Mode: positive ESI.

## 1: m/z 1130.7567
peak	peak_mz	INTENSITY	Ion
1	1130.756	1000	C60H108NO18+ precursor
2	277.218	490	C18H29O2+
3	233.190	271
4	131.071	132
5	165.092	102
6	321.241	100	C20H33O3+
7	175.097	81
8	278.221	68
9	259.208	64	C18H27O+
10	303.236	59
Interpretation: Ion C60H108NO18+, likely [2M+NH4]+ of C30H52O9; structure open. This ion alone may not settle the call. Retention time: 9.2 min.

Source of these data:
Acquired on: maXis
Sample metadata: method: C18 RP-UHPLC, Bruker maXis Impact; run type: blank
Data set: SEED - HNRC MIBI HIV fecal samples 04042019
